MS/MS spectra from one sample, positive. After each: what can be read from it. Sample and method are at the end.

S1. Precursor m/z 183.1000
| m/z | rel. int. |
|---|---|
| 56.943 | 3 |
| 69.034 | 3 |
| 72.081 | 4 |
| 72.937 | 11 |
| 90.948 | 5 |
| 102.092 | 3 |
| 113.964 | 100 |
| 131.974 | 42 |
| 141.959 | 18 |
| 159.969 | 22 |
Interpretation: Likely inorganic or metal-containing ion. Retention time: 83 s.

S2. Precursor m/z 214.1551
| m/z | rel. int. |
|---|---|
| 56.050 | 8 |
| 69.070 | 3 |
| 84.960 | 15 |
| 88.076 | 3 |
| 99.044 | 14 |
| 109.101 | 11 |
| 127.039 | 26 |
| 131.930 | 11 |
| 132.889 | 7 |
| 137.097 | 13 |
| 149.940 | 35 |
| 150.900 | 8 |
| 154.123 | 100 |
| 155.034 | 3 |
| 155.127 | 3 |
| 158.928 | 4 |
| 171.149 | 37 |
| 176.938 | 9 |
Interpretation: Ion formula probably C10H20N3O2+. Retention time: 84 s.
Chance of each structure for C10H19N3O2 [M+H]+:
- 0.11 2-[1-(aminomethyl)cyclohexyl]-N-carbamoylacetamide, NCC1(CC(=O)NC(N)=O)CCCCC1
- 0.07 6-[(4S,5R)-5-methyl-2-oxoimidazolidin-4-yl]hexanamide, CC1NC(=O)NC1CCCCCC(N)=O
- 0.82 other
Annotated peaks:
- 56.050 C3H6N+
- 99.044 C5H7O2+
- 109.101 C8H13+
- 137.097 C9H13O+ (CH7N3O lost)
- 154.123 C9H16NO+ (CH4N2O lost)
- 171.149 C9H19N2O+ (HNCO lost)

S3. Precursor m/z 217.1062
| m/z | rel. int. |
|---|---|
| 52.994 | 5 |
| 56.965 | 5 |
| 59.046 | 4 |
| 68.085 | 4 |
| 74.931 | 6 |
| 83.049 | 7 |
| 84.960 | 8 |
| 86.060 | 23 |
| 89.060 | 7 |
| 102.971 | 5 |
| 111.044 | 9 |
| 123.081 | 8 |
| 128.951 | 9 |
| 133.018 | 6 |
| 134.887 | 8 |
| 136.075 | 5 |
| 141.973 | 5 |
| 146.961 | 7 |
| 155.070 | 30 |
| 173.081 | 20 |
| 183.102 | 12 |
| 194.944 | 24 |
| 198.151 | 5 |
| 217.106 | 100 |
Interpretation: Ion formula probably C9H14N4NaO+. This scan alone may not settle the call. Retention time: 84 s.

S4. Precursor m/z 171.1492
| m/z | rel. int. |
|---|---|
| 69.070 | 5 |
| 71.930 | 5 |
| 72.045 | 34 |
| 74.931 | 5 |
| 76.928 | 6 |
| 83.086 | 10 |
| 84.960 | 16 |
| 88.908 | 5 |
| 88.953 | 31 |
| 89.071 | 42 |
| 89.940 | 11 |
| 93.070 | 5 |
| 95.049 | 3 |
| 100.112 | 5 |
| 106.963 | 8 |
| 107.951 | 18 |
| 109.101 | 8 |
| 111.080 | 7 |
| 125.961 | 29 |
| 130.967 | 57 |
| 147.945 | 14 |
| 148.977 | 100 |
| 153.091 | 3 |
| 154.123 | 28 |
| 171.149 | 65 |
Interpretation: Ion formula probably C9H19N2O+. Much of the strong signal is not assigned to this ion. Retention time: 85 s.

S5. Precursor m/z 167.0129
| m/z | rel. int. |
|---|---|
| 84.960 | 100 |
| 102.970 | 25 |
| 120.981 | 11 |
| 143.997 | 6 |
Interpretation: Likely inorganic or metal-containing ion. Retention time: 86 s.

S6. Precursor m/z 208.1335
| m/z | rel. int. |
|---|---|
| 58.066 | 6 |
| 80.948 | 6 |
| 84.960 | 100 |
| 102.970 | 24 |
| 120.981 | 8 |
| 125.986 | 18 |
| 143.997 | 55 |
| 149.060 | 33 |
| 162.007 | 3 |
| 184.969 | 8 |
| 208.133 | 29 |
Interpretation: Ion formula probably C12H18NO2+. Much of the strong signal is not assigned to this ion. Retention time: 87 s.

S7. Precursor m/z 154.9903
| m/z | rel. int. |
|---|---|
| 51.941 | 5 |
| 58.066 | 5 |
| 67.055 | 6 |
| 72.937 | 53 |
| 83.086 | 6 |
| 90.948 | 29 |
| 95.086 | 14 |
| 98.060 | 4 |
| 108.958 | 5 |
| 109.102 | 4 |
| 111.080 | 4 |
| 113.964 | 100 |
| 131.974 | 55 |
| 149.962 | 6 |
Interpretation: Likely inorganic or metal-containing ion. Retention time: 88 s.

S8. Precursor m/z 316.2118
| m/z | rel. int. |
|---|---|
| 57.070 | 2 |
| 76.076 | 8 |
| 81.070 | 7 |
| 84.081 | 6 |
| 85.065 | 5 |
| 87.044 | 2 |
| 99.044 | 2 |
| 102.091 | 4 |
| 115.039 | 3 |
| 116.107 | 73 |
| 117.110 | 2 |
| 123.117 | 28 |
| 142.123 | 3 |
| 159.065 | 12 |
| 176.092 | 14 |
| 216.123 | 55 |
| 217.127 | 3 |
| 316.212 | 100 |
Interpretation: [M+H]+ of C16H29NO5; best candidate, uncertain: COC(=O)CCC(=O)OCCN1C(C)(C)CC(O)CC1(C)C. Retention time: 89 s.
Chance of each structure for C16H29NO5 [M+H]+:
- 0.66 COC(=O)CCC(=O)OCCN1C(C)(C)CC(O)CC1(C)C
- 0.07 C=C(CC(=O)OC)OOCCN1C(C)(C)CC(O)CC1(C)C
- 0.03 COC(=O)CCC(=O)OCCN1C(C)(C)CCC(O)C1(C)C
- 0.24 other
Annotated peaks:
- 76.076 C3H10NO+
- 81.070 C6H9+
- 84.081 C5H10N+
- 85.065 C5H9O+
- 102.091 C5H12NO+
- 115.039 C5H7O3+
- 116.107 C6H14NO+
- 123.117 C9H15+
- 159.065 C7H11O4+
- 176.092 C7H14NO4+
- 216.123 C10H18NO4+
- 316.212 precursor

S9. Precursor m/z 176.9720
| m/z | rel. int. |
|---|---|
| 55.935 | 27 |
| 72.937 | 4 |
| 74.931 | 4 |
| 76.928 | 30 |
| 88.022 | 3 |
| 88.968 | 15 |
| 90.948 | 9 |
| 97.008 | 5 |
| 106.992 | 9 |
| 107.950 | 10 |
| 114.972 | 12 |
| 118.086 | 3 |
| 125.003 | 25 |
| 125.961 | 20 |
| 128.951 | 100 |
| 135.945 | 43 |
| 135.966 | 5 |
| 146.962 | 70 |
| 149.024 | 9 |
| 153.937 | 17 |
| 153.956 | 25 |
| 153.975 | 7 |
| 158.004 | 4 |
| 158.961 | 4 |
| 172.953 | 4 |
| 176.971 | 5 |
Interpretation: Likely inorganic or metal-containing ion. Retention time: 89 s.

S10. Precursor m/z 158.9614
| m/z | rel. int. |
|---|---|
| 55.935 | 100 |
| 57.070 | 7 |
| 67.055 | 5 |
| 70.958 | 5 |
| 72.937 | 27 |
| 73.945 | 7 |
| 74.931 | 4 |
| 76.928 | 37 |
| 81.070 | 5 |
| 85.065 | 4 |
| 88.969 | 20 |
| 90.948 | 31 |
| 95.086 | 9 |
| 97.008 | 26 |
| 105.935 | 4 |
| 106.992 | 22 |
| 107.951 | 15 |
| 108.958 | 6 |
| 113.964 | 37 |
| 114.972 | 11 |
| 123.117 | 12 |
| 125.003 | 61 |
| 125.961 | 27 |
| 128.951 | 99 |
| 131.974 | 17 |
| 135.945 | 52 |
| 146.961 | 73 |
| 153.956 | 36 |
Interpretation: Likely inorganic or metal-containing ion. Retention time: 90 s.

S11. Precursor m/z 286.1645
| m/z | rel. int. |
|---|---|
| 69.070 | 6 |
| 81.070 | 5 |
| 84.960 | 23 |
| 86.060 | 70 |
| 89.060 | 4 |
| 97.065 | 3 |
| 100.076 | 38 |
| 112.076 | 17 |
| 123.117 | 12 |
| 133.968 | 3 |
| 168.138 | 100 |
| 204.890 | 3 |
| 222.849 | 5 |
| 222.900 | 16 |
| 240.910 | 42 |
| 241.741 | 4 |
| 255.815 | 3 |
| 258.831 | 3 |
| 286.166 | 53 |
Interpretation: Ion formula probably C14H24NO5+. This scan alone may not settle the call. Retention time: 90 s.
Annotated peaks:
- 69.070 C5H9+
- 81.070 C6H9+
- 86.060 C4H8NO+
- 100.076 C5H10NO+
- 112.076 C6H10NO+
- 123.117 C9H15+
- 168.138 C10H18NO+
- 286.166 precursor

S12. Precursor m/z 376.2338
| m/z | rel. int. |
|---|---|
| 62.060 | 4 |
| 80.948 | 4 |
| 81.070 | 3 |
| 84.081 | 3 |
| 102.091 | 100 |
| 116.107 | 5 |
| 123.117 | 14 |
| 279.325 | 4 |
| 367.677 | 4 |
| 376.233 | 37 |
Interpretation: Ion formula probably C18H34NO7+. Retention time: 91 s.
Annotated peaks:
- 102.091 C5H12NO+
- 116.107 C6H14NO+
- 123.117 C9H15+
- 376.233 precursor

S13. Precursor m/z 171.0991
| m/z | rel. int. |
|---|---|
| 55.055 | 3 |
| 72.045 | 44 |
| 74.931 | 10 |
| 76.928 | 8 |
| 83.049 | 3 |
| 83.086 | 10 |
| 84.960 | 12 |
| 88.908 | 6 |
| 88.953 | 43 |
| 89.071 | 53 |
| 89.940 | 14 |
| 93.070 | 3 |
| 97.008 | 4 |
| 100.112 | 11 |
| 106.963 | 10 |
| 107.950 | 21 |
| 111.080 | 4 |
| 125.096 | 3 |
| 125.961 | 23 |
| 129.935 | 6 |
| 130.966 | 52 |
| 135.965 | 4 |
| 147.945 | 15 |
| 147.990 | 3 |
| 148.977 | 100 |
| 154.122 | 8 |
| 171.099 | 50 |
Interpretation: Composition C7H16NaO3+; not identified further. Another ion of the same compound would help confirm this. Much of the strong signal is not assigned to this ion. Retention time: 91 s.

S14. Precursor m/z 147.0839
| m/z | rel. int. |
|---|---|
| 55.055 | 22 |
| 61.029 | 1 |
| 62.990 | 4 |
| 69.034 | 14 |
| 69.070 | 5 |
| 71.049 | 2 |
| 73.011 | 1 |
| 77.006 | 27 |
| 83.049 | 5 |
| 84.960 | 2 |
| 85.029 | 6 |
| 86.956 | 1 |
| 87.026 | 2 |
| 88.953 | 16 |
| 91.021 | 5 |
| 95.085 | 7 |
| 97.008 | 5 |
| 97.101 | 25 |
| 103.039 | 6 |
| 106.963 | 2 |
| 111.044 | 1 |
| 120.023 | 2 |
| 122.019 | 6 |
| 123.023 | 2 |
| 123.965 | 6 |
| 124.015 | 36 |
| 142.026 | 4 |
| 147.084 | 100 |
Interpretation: Likely formula C7H14OS ([M+H]+, ion C7H15OS+). Retention time: 92 s.
Annotated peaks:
- 55.055 C4H7+ (C3H8OS lost)
- 62.990 CH3OS+ (C6H12 lost)
- 69.034 C4H5O+ (C3H10S lost)
- 69.070 C5H9+ (C2H6OS lost)
- 71.049 C4H7O+ (C3H8S lost)
- 77.006 C2H5OS+ (C5H10 lost)
- 83.049 C5H7O+ (C2H8S lost)
- 87.026 C4H7S+ (C3H8O lost)
- 91.021 C3H7OS+ (C4H8 lost)
- 95.085 C7H11+ (H4OS lost)
- 97.101 C7H13+ (H2OS lost)
- 147.084 precursor

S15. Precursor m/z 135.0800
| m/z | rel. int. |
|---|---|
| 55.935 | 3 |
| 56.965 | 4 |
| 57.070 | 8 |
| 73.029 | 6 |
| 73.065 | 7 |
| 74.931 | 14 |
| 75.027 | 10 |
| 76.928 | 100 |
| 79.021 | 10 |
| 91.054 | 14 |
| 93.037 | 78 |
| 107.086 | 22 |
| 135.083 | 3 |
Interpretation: Composition C9H11O+; not identified further. This scan alone may not settle the call. Much of the strong signal is not assigned to this ion. Retention time: 92 s.

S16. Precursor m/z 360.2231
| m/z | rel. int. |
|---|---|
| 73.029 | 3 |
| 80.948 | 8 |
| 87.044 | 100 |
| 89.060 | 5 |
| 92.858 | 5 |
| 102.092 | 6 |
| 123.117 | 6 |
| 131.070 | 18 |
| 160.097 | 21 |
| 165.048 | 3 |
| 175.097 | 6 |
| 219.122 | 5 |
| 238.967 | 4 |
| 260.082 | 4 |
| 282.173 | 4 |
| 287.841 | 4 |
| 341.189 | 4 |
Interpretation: Ion formula probably C14H34NO9+. Another ion of the same compound would help confirm this. Retention time: 94 s.
Annotated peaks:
- 87.044 C4H7O2+
- 89.060 C4H9O2+
- 102.092 C5H12NO+
- 123.117 C9H15+
- 131.070 C6H11O3+
- 160.097 C7H14NO3+
- 175.097 C8H15O4+

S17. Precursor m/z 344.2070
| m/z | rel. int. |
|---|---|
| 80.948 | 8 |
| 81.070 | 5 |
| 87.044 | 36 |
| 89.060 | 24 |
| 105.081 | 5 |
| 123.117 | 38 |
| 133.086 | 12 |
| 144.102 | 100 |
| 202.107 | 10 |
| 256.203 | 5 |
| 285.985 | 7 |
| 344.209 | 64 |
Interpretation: Ion formula probably C17H30NO6+. Retention time: 95 s.
Chance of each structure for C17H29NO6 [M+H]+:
- 0.13 CC(=O)OCCN1C(C)(C)CC(OC(=O)CCC(=O)O)CC1(C)C (in silico)
- 0.87 other
Annotated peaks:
- 81.070 C6H9+
- 87.044 C4H7O2+
- 89.060 C4H9O2+
- 123.117 C9H15+
- 133.086 C6H13O3+
- 144.102 C7H14NO2+
- 202.107 C9H16NO4+
- 344.209 precursor

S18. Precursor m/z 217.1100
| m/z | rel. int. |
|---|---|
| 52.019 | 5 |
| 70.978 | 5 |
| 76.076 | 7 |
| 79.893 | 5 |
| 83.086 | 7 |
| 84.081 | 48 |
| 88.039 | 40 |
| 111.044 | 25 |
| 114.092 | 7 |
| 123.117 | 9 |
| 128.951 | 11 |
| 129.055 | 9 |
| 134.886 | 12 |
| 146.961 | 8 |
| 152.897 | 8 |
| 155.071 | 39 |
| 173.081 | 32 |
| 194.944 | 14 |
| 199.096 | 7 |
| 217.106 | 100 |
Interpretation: By mass alone: 123.117 C9H15+, 114.092 C6H12NO+, 84.081 C5H10N+, 83.086 C6H11+, 76.076 C3H10NO+, 52.019 C3H2N+. Often a marker: 84.081 (lysine or pipecolate immonium); isomers are possible. Retention time: 95 s.

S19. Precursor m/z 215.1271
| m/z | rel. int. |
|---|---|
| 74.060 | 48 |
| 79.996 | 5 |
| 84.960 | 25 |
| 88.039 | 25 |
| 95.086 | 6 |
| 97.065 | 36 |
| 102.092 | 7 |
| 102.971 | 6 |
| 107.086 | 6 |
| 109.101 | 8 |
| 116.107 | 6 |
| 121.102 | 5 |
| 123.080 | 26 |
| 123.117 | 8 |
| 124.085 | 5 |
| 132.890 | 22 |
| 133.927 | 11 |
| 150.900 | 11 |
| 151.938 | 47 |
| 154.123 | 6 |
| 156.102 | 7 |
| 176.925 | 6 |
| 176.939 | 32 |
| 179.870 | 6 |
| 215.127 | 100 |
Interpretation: Composition C11H19O4+; not identified further. This scan alone may not settle the call. Retention time: 95 s.

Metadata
Source given for the study: environmental samples
Acquired on: Q Exactive
Preparation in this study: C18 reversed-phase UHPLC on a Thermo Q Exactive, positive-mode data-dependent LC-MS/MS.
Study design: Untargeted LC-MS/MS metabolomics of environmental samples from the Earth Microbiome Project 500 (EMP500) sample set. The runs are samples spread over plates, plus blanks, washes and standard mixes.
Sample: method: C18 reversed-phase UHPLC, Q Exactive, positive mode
Project: EMP 500 Metabolomics
